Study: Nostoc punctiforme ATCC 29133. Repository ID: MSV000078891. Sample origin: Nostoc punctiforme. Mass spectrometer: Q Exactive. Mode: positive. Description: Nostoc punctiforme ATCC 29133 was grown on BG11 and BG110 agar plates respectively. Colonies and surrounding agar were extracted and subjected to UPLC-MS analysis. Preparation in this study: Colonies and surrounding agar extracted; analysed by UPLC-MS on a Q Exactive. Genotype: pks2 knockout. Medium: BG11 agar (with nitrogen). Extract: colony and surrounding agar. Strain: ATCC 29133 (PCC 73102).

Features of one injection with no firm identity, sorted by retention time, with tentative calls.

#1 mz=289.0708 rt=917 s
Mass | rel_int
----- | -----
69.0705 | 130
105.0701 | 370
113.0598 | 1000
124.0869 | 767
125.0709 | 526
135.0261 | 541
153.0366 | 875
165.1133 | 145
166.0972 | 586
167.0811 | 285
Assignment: By mass alone: 125.0709 C6H9N2O+, 124.0869 C6H10N3+, 105.0701 C8H9+, 69.0705 C5H9+.

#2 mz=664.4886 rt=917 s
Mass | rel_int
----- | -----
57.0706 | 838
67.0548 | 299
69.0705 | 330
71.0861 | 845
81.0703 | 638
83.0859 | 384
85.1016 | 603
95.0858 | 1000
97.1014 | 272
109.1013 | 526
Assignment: By mass alone: 109.1013 C8H13+, 97.1014 C7H13+, 95.0858 C7H11+, 85.1016 C6H13+, 83.0859 C6H11+, 81.0703 C6H9+, 71.0861 C5H11+, 69.0705 C5H9+, 67.0548 C5H7+.

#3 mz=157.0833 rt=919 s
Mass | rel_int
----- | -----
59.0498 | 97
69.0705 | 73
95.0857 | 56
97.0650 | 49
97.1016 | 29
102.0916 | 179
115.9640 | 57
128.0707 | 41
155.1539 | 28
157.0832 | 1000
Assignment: By mass alone: 128.0707 C6H10NO2+, 59.0498 C3H7O+.

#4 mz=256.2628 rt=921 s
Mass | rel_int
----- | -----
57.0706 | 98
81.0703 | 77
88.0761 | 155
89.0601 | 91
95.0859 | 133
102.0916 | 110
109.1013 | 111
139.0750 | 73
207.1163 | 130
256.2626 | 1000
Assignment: By mass alone: 102.0916 C5H12NO+, 88.0761 C4H10NO+.

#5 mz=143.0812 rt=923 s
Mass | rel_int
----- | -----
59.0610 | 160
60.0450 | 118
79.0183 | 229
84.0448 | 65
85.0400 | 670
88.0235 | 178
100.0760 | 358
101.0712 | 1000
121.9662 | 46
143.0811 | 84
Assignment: By mass alone: 101.0712 C4H9N2O+, 100.0760 C5H10NO+, 85.0400 C3H5N2O+, 84.0448 C4H6NO+, 60.0450 C2H6NO+, 59.0610 C2H7N2+.

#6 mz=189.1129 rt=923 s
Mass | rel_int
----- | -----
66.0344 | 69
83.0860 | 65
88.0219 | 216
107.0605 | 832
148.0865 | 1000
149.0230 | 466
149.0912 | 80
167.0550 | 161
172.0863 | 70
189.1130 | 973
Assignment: By mass alone: 107.0605 C6H7N2+, 83.0860 C6H11+, 66.0344 C4H4N+.

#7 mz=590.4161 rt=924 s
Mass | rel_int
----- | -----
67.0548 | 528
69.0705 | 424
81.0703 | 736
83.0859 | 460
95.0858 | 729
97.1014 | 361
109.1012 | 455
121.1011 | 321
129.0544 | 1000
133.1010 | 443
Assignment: By mass alone: 121.1011 C9H13+, 109.1012 C8H13+, 97.1014 C7H13+, 95.0858 C7H11+, 83.0859 C6H11+, 81.0703 C6H9+, 69.0705 C5H9+, 67.0548 C5H7+.

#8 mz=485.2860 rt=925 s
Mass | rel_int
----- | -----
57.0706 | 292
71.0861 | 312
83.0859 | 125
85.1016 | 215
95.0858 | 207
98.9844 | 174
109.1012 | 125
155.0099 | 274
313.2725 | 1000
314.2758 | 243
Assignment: By mass alone: 109.1012 C8H13+, 95.0858 C7H11+, 85.1016 C6H13+, 83.0859 C6H11+, 71.0861 C5H11+, 57.0706 C4H9+.
